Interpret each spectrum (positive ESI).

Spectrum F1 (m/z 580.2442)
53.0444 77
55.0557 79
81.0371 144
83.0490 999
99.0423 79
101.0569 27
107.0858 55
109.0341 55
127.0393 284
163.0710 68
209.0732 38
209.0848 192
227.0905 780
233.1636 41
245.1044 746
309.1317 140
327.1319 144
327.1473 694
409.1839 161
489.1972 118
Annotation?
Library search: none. No formula scored well. Low-mass fragments fit 107.0858 C8H11+, 55.0557 C4H7+. It comes off at 390 s.

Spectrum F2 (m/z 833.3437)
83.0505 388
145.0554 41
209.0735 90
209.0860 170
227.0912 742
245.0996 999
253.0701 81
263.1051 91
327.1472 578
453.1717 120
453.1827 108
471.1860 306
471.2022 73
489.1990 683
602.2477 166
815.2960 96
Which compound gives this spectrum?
Tentative composition C38H57O20+. It comes off at 390 s.

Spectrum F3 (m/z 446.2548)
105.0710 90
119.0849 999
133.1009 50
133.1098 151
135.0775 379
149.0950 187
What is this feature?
Likely formula C25H32O6 ([M+NH4]+, ion C25H36NO6+). It comes off at 390 s.
Chance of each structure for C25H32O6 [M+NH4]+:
- Cc1ccc(C2OC(C(O)CO)C3OC(c4ccc(C)c(C)c4)OC(C)C3O2)cc1C, p=0.13
- Cc1ccc(C2OC3COC(c4ccc(C(C)C)cc4)OC3C(C(O)CO)O2)cc1C, p=0.09
- Cc1ccc(C2OCC3OC(c4ccc(C(C)C)cc4)OC(C(O)CO)C3O2)cc1C, p=0.05
- other, p=0.73

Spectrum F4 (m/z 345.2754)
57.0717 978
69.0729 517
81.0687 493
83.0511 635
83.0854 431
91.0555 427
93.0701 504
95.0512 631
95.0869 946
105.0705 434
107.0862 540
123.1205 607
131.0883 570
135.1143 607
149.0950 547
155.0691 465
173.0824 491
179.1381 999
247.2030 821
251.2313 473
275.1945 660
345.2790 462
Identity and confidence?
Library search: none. No formula scored well. Low-mass fragments fit 107.0862 C8H11+, 95.0869 C7H11+, 93.0701 C7H9+. It comes off at 391 s.

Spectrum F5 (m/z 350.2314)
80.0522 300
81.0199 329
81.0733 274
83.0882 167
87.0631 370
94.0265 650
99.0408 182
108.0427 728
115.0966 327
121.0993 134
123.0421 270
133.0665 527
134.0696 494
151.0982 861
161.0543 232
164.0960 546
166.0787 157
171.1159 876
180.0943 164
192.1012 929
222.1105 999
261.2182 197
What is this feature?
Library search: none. No formula scored well. Low-mass fragments fit 115.0966 C4H11N4+. It comes off at 391 s.

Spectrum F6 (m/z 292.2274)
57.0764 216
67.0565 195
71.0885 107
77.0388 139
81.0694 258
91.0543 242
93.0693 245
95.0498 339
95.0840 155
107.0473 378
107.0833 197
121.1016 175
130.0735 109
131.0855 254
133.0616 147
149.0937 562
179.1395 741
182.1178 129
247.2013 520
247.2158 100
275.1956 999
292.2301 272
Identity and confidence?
Ion formula C18H30NO2+; adduct and structure open. This scan alone may not settle the call. Much of the strong signal is not assigned to this ion. It comes off at 392 s.

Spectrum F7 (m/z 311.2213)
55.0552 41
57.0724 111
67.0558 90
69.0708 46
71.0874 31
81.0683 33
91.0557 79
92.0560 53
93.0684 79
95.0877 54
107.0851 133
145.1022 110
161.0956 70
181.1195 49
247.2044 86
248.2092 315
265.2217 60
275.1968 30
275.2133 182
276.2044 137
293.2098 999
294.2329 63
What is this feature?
Likely formula C18H30O4 ([M+H]+, ion C18H31O4+). It comes off at 392 s.

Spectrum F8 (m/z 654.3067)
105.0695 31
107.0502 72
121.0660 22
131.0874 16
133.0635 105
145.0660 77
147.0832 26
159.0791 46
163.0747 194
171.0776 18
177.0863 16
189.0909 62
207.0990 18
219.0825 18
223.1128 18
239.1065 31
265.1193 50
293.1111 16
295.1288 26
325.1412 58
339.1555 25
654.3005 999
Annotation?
Likely formula C39H40O8 ([M+NH4]+, ion C39H44NO8+). This scan alone may not settle the call. It comes off at 392 s.

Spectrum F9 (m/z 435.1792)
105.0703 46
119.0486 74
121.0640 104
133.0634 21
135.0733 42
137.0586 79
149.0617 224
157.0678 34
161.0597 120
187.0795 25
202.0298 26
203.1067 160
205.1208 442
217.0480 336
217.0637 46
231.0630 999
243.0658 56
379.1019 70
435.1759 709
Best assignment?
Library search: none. Ranked ion formulas (unconfirmed): C18H31N2O8S+ 0.11. It comes off at 393 s.

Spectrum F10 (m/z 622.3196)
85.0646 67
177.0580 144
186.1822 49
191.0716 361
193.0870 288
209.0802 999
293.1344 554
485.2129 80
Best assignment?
[M+NH4]+ of C32H44O11; a weak lead is COc1cc(C(O)C(COC(=O)CC(C)C)Oc2c(OC)cc(C=CCOC(=O)CC(C)C)cc2OC)cc(OC)c1O or something close to it. It comes off at 393 s.
Chance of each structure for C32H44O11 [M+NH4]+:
- COc1cc(C(O)C(COC(=O)CC(C)C)Oc2c(OC)cc(C=CCOC(=O)CC(C)C)cc2OC)cc(OC)c1O, p=0.34
- COc1cc(C(OC(=O)CC(C)C)C(C)Oc2c(OC)cc(C(O)C(C)OC(=O)CC(C)C)cc2OC)cc2c1OCO2 (in silico), p=0.03
- other, p=0.63

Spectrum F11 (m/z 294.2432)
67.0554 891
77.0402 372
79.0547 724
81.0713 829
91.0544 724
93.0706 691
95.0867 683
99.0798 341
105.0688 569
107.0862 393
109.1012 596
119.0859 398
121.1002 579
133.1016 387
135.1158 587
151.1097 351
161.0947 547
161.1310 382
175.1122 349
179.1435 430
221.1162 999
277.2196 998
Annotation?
Tentative composition C18H32NO2+. It comes off at 394 s.

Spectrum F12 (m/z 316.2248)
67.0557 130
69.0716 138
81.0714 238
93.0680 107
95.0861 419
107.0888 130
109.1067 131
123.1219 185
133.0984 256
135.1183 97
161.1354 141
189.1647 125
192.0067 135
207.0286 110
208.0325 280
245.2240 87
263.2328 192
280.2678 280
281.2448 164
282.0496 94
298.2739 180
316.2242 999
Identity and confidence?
Ion formula C18H31NNaO2+; adduct and structure open. Another ion of the same compound would help confirm this. It comes off at 394 s.

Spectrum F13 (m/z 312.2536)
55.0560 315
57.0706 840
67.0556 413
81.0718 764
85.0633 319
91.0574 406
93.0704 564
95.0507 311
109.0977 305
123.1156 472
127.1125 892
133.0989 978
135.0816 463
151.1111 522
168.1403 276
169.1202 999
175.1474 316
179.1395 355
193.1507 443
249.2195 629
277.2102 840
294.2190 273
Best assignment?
Tentative composition C18H34NO3+. Much of the strong signal is not assigned to this ion. It comes off at 395 s.

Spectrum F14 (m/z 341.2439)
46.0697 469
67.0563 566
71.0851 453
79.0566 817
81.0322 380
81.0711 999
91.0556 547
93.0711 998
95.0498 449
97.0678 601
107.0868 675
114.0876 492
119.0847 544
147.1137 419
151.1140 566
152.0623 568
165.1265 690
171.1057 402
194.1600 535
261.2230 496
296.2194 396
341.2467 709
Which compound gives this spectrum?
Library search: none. No formula scored well. Low-mass fragments fit 107.0868 C8H11+, 93.0711 C7H9+, 81.0711 C6H9+. It comes off at 395 s.

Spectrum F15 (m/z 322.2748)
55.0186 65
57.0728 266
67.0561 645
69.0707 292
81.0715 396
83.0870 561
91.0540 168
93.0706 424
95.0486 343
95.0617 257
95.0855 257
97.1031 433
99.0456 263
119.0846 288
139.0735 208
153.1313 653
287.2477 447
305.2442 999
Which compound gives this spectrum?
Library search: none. No formula scored well. Low-mass fragments fit 93.0706 C7H9+, 83.0870 C6H11+, 69.0707 C5H9+. It comes off at 395 s.

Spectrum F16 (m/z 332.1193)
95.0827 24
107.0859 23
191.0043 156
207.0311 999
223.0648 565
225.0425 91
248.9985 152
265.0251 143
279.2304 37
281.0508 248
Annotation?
Reads as siloxane background ion. It comes off at 395 s.

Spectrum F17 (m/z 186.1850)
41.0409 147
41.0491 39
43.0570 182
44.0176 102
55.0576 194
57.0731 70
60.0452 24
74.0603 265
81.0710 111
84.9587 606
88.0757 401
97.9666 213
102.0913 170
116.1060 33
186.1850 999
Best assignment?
Ion formula C11H24NO+; adduct and structure open. It comes off at 396 s.

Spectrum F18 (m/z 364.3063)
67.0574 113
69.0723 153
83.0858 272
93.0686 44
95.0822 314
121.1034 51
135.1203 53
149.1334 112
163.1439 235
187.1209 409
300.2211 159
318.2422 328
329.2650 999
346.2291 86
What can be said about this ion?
Tentative composition C19H42NO5+. This scan alone may not settle the call. It comes off at 397 s.

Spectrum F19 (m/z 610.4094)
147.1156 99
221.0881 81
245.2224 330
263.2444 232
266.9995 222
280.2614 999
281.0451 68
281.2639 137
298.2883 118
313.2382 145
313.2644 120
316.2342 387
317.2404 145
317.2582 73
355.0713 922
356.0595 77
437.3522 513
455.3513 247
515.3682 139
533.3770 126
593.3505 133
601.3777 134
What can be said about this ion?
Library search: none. No formula scored well. It comes off at 397 s.

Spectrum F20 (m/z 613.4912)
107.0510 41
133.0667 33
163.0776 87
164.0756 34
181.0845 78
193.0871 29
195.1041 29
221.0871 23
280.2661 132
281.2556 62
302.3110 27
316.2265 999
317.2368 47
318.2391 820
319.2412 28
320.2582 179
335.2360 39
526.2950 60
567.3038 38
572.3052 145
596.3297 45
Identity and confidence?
Tentative composition C36H66N2NaO4+. This scan alone may not settle the call. It comes off at 397 s.

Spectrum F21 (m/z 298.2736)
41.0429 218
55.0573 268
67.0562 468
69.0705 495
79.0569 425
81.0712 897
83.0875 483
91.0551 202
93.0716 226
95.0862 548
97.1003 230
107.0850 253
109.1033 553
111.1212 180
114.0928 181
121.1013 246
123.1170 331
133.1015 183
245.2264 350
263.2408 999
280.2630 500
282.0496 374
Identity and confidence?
Ion formula C18H36NO2+; adduct and structure open. It comes off at 399 s.

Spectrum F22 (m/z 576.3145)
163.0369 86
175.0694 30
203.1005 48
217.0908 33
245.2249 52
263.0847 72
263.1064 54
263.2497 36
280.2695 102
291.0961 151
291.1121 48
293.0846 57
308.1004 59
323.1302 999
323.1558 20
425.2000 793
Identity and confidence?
Tentative composition C31H46NO9+. Much of the strong signal is not assigned to this ion. It comes off at 399 s.

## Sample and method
Source given for the study: unidentified soil organisms
Instrument: TripleTOF 5600
Study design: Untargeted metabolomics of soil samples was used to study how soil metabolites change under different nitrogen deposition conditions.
Method: positive mode, TripleTOF 5600
Material: soil
Data set: Nitrogen deposition soil samples
MassIVE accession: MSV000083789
